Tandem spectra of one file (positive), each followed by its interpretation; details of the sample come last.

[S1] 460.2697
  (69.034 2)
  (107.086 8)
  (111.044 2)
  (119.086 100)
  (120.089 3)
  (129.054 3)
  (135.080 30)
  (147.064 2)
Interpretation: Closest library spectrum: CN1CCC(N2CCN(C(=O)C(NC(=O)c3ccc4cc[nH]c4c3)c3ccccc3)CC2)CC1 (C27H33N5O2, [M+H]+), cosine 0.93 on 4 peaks; too weak to name it. Low-mass fragments fit 135.080 C9H11O+, 119.086 C9H11+, 107.086 C8H11+. Retention 5.4 min.

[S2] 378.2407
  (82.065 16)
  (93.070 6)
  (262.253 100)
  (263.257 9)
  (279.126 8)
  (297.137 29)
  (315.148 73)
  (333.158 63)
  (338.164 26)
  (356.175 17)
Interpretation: Tentative composition C18H37NO5P+. Some main peaks are unassigned, so the spectrum may be mixed. Retention 5.2 min.

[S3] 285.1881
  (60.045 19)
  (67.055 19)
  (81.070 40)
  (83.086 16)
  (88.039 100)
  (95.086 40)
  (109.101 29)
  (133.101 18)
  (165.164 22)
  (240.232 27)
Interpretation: Low-mass fragments fit 165.164 C12H21+, 109.101 C8H13+, 95.086 C7H11+, 88.039 C3H6NO2+, 83.086 C6H11+, 81.070 C6H9+, 67.055 C5H7+, 60.045 C2H6NO+. Retention 5.2 min.

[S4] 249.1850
  (81.070 36) = C6H9+
  (84.960 73)
  (93.070 33) = C7H9+
  (95.086 41) = C7H11+
  (121.101 46) = C9H13+
  (123.080 37) = C8H11O+
  (125.986 43)
  (143.997 33)
  (221.190 41) = C15H25O+
  (249.185 100) = C16H25O2+ (precursor)
Interpretation: Ion formula C16H25O2+; adduct and structure open. Confidence 1.00. Retention 5.3 min.

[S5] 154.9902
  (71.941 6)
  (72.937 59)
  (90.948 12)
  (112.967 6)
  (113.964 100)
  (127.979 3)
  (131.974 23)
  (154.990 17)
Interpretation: Likely inorganic or metal-containing ion. Confidence 0.80. Retention 5.4 min.

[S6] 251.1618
  (67.055 56) = C5H7+
  (81.070 100) = C6H9+
  (93.070 81) = C7H9+
  (95.086 97) = C7H11+
  (97.065 61) = C6H9O+
  (107.086 50) = C8H11+
  (121.101 59) = C9H13+
  (133.101 53) = C10H13+
  (167.070 50)
  (251.162 54) = C13H24NaO3+ (precursor)
Interpretation: Likely formula C13H24O3 ([M+Na]+, ion C13H24NaO3+). This ion alone may not settle the call. Confidence 0.83. Retention 5.1 min.

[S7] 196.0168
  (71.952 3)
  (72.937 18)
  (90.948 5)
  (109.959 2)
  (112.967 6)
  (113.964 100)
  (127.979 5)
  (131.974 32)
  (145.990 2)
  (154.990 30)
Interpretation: Likely inorganic or metal-containing ion. Confidence 0.80. Retention 5.2 min.

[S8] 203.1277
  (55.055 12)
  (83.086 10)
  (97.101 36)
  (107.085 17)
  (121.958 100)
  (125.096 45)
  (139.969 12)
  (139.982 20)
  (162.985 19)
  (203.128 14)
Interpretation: Likely formula C10H18O4 ([M+H]+, ion C10H19O4+). Some main peaks are unassigned, so the spectrum may be mixed. Retention 5.2 min.

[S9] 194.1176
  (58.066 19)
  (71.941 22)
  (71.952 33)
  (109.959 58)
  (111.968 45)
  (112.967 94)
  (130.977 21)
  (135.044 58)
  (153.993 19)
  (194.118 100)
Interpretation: Ion formula C11H16NO2+; adduct and structure open. This scan alone may not settle the call. Some main peaks are unassigned, so the spectrum may be mixed. Retention 5.4 min.

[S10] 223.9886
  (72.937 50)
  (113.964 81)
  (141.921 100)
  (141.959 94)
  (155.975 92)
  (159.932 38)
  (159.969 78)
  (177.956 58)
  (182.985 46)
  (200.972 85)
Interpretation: Likely inorganic or metal-containing ion. Confidence 0.80. Retention 5.2 min.

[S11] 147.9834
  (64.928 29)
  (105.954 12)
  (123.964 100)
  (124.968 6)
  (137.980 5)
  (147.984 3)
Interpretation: Likely inorganic or metal-containing ion. Confidence 0.80. Retention 5.2 min.

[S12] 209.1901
  (83.086 20) = C6H11+
  (84.960 50)
  (85.101 23) = C6H13+
  (95.086 28) = C7H11+
  (107.086 17) = C8H11+
  (109.101 16) = C8H13+
  (125.096 25) = C8H13O+
  (135.117 29) = C10H15+
  (153.127 27) = C10H17O+
  (209.190 100) = C14H25O+ (precursor)
Interpretation: Ion formula C14H25O+; adduct and structure open. Confidence 0.97. Retention 5.3 min.
Structure candidates for C14H26O2 [M+H-H2O]+, most likely first: 30% 2,4,7,9-Tetramethyl-5-decyne-4,7-diol, CC(C)CC(C)(O)C#CC(C)(O)CC(C)C; 70% other

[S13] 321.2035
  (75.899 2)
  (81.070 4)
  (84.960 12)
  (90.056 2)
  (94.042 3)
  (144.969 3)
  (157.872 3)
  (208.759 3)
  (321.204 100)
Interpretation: Tentative composition C17H30NaO4+. This ion alone may not settle the call. Retention 5.4 min.

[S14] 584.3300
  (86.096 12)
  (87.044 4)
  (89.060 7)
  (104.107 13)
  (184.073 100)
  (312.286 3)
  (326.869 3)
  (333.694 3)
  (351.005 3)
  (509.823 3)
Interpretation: Low-mass fragments fit 104.107 C5H14NO+, 89.060 C4H9O2+, 86.096 C5H12N+. Retention 5.2 min.

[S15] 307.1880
  (57.032 1)
  (68.058 2)
  (81.070 2) = C6H9+
  (95.086 3) = C7H11+
  (105.070 22) = C8H9+
  (117.070 2) = C9H9+
  (121.101 2) = C9H13+
  (133.074 2)
  (307.188 100) = C16H28NaO4+ (precursor)
Interpretation: Tentative composition C16H28NaO4+. This scan alone may not settle the call. Confidence 0.69. Retention 5.3 min.
Structure candidates for C16H28O4 [M+Na]+, most likely first: 10% 4-dodec-1-enoxy-4-oxobutanoic acid, CCCCCCCCCCC=COC(=O)CCC(=O)O; 3% 1,4-dioxacyclooctadecane-5,18-dione, O=C1CCCCCCCCCCCCC(=O)OCCO1; 87% other

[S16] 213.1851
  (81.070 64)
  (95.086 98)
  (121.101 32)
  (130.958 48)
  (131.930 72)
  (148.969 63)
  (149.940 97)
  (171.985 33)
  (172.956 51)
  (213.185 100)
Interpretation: Tentative composition C13H25O2+. Some main peaks are unassigned, so the spectrum may be mixed. Retention 5.4 min.

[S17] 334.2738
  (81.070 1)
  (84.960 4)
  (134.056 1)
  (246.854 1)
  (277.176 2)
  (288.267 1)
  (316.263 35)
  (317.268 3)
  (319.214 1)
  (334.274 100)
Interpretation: Tentative formulas, best first: C21H36NO2+ 0.91. Top candidate: [M+H]+ of C21H35NO2. Precursor loses H2O to 316.263. Retention 5.2 min.

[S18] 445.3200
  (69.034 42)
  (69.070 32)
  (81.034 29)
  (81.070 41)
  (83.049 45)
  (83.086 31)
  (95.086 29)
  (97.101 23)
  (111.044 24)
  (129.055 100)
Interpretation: Low-mass fragments fit 129.055 C6H9O3+, 111.044 C6H7O2+, 97.101 C7H13+, 95.086 C7H11+, 83.086 C6H11+, 83.049 C5H7O+, 81.070 C6H9+, 81.034 C5H5O+, 69.070 C5H9+, 69.034 C4H5O+. Retention 5.3 min.

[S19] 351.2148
  (69.070 7) = C5H9+
  (261.324 6)
  (263.161 29) = C14H24NaO3+
  (332.259 6)
  (333.199 8)
  (351.214 100) = C18H32NaO5+ (precursor)
Interpretation: Tentative composition C18H32NaO5+. Confidence 0.51. Retention 5.2 min.

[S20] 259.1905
  (69.070 63) = C5H9+
  (81.070 51) = C6H9+
  (83.086 46) = C6H11+
  (95.086 88) = C7H11+
  (97.101 52) = C7H13+
  (121.101 80) = C9H13+
  (135.117 43) = C10H15+
  (177.164 100) = C13H21+
  (195.174 45) = C13H23O+
  (259.189 96) = C14H27O4+ (precursor)
Interpretation: [M+H]+ of C14H26O4; a weak lead is Tetradecanedioic acid, O=C(O)CCCCCCCCCCCCC(=O)O or something close to it. Class: Fatty Acyls. Confidence 0.70. Retention 5.3 min.
Structure candidates for C14H26O4 [M+H]+, most likely first: 70% Tetradecanedioic acid, O=C(O)CCCCCCCCCCCCC(=O)O; 30% other

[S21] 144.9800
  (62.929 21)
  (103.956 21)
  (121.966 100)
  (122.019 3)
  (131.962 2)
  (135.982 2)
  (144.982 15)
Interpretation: Likely inorganic or metal-containing ion. This scan alone may not settle the call. Confidence 0.78. Retention 5.1 min.

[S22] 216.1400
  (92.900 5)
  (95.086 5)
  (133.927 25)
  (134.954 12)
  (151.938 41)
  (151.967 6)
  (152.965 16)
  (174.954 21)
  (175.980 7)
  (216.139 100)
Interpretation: Low-mass fragments fit 95.086 C7H11+. Retention 5.2 min.

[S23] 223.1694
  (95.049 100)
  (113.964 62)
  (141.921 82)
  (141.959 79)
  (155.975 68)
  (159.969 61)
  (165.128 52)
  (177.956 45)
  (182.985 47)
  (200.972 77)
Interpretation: Tentative composition C14H23O2+. This scan alone may not settle the call. Some main peaks are unassigned, so the spectrum may be mixed. Retention 5.3 min.

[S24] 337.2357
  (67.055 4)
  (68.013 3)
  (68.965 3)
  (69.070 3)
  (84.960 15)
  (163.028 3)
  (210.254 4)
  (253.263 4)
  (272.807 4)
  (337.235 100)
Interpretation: Tentative composition C18H34NaO4+. This scan alone may not settle the call. Retention 5.4 min.

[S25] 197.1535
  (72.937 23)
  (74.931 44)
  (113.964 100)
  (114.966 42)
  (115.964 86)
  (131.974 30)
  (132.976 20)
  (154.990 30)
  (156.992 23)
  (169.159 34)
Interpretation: Tentative composition C12H21O2+. Some main peaks are unassigned, so the spectrum may be mixed. Retention 5.3 min.

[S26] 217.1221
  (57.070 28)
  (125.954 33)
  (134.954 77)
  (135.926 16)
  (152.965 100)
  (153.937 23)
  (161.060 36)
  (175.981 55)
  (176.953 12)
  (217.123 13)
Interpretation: Tentative composition C14H17O2+. This scan alone may not settle the call. Some main peaks are unassigned, so the spectrum may be mixed. Retention 5.1 min.

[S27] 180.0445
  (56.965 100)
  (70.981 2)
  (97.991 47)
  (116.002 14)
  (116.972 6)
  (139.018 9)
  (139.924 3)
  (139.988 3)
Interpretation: Reads as calcium adduct ion (CaC6H10N3O+). Confidence 0.94. Retention 5.4 min.

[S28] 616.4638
  (57.034 8) = C3H5O+
  (59.050 100) = C3H7O+
  (89.060 3)
  (104.108 2)
  (117.091 37) = C6H13O2+
  (152.859 2)
  (175.133 17) = C9H19O3+
  (191.058 3)
  (193.113 3)
  (233.175 3)
Interpretation: Likely PPG (10), CC(O)COC(C)COC(C)COC(C)COC(C)COC(C)COC(C)COC(C)COC(C)COC(C)CO (C30H62O11, [M+NH4]+). Class: Organooxygen compounds. Confidence 0.80. Retention 5.3 min.
Structure candidates for C30H62O11 [M+NH4]+, most likely first: 80% PPG (10), CC(O)COC(C)COC(C)COC(C)COC(C)COC(C)COC(C)COC(C)COC(C)COC(C)CO; 6% CC(O)COC(C)COC(C)COC(C)COC(C)COCC(C)OCC(C)OCC(C)OCC(C)OCC(C)O; 14% other

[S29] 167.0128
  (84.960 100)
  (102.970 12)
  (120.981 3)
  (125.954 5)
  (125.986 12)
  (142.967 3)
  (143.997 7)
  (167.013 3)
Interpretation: Likely inorganic or metal-containing ion. Confidence 0.80. Retention 5.2 min.

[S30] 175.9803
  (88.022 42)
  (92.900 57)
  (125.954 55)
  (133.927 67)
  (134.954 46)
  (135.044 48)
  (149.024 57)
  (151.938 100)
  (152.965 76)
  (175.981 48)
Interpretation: Likely inorganic or metal-containing ion. Confidence 0.80. Retention 5.2 min.

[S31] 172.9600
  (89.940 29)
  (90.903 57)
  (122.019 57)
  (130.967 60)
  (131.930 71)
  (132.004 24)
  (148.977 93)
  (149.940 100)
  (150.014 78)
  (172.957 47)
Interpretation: Likely inorganic or metal-containing ion. Confidence 0.80. Retention 5.2 min.

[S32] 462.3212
  (67.054 4) = C5H7+
  (69.034 5) = C4H5O+
  (95.086 5) = C7H11+
  (129.054 7) = C6H9O3+
  (163.819 5)
  (166.944 4)
  (178.034 4)
  (218.279 5)
  (316.264 62) = C21H34NO+
  (462.322 100) = C27H44NO5+ (precursor)
Interpretation: Tentative composition C27H44NO5+. Confidence 0.66. Retention 5.2 min.

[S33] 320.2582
  (69.070 4) = C5H9+
  (84.960 5)
  (115.075 5) = C6H11O2+
  (129.091 5) = C7H13O2+
  (232.878 4)
  (250.888 2)
  (260.238 4) = C18H30N+
  (288.232 26) = C19H30NO+
  (289.236 4)
  (320.258 100) = C20H34NO2+ (precursor)
Interpretation: Likely formula C20H33NO2 ([M+H]+, ion C20H34NO2+). Confidence 0.70. Retention 5.3 min.

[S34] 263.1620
  (67.055 15) = C5H7+
  (81.070 29) = C6H9+
  (95.086 21) = C7H11+
  (107.086 12) = C8H11+
  (109.101 18) = C8H13+
  (121.101 14) = C9H13+
  (133.101 11) = C10H13+
  (135.117 11) = C10H15+
  (245.226 13)
  (263.162 100) = C14H24NaO3+ (precursor)
Interpretation: Tentative composition C14H24NaO3+. Confidence 0.72. Retention 5.3 min.

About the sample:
Species: Mus musculus
MS platform: Q Exactive
Study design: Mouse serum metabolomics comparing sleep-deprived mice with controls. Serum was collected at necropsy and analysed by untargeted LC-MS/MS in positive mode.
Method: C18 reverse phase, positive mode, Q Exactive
Strain: C57BL/6N
Health: healthy
Extract: methanol-water (4:1)
Treatment: control (no sleep deprivation)
Material: serum
Title: ONR Primary - plasma
